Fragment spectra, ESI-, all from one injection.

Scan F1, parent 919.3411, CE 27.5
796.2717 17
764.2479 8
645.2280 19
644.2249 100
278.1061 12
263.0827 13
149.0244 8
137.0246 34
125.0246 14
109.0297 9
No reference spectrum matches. Formula: undetermined. Small ions: 125.0246 C6H5O3-, 109.0297 C6H5O2-.

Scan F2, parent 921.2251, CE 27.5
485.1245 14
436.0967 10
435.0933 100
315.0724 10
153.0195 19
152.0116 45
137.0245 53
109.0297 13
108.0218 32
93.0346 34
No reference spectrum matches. Formula: undetermined. Small ions: 109.0297 C6H5O2-, 93.0346 C6H5O-. Commonly read as 93.0346 (phenolate), though other structures fit.

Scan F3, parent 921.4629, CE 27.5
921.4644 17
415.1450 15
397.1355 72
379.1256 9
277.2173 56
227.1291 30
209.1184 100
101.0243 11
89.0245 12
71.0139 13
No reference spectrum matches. Formula: undetermined. Small ions: 101.0243 C4H5O3-, 89.0245 C3H5O3-, 71.0139 C3H3O2-.

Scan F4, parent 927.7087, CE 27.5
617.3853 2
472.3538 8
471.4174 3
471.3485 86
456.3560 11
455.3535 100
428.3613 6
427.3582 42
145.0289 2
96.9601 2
Tentative composition C60H95O7-.
Peaks:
  m/z 471.3485 C30H47O4-
  m/z 455.3535 C30H47O3-
  m/z 427.3582 C29H47O2-

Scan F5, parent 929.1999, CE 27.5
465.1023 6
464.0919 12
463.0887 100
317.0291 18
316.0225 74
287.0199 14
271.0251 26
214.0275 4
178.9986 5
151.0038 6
Tentative composition C42H41O24-. Likely class: Flavonoids.
Peaks:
  m/z 463.0887 C21H19O12-
  m/z 316.0225 C15H8O8-•

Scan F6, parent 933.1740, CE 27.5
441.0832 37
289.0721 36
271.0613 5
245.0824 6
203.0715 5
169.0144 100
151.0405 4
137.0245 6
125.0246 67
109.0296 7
Ion C44H37O23-, likely [M-H]- of C44H38O23; structure open.
Peaks:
  m/z 441.0832 C22H17O10-
  m/z 289.0721 C15H13O6-
  m/z 271.0613 C15H11O5-
  m/z 245.0824 C14H13O4-
  m/z 203.0715 C12H11O3-
  m/z 169.0144 C7H5O5-
  m/z 137.0245 C7H5O3-
  m/z 125.0246 C6H5O3-
  m/z 109.0296 C6H5O2-

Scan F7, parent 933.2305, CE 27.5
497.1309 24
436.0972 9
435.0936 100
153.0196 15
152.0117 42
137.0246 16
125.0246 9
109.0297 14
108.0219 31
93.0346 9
Tentative composition C42H45O24-. Likely class: Carboxylic acids and derivatives.
Peaks:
  m/z 497.1309 C22H25O13-
  m/z 435.0936 C20H19O11-
  m/z 153.0196 C7H5O4-
  m/z 152.0117 C7H4O4-•
  m/z 137.0246 C7H5O3-
  m/z 125.0246 C6H5O3-
  m/z 109.0297 C6H5O2-
  m/z 108.0219 C6H4O2-•
  m/z 93.0346 C6H5O-

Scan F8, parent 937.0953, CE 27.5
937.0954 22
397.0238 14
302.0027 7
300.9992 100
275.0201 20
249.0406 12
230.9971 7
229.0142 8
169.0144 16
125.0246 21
Tentatively Tellimagrandin II, O=C(OC1OC2COC(=O)c3cc(O)c(O)c(O)c3-c3c(cc(O)c(O)c3O)C(=O)OC2C(OC(=O)c2cc(O)c(O)c(O)c2)C1OC(=O)c1cc(O)c(O)c(O)c1)c1cc(O)c(O)c(O)c1 or a related isomer (C41H30O26, [M-H]-). Likely class: Tannins.
Peaks:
  m/z 937.0954 C41H29O26- (precursor)
  m/z 275.0201 C13H7O7-
  m/z 249.0406 C12H9O6-
  m/z 169.0144 C7H5O5-
  m/z 125.0246 C6H5O3-
Possible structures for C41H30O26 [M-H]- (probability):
  Tellimagrandin II, O=C(OC1OC2COC(=O)c3cc(O)c(O)c(O)c3-c3c(cc(O)c(O)c3O)C(=O)OC2C(OC(=O)c2cc(O)c(O)c(O)c2)C1OC(=O)c1cc(O)c(O)c(O)c1)c1cc(O)c(O)c(O)c1, p=0.14
  not listed, p=0.86

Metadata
Organism listed for the study: Callistemon rigidus
Instrument: Q Exactive
Data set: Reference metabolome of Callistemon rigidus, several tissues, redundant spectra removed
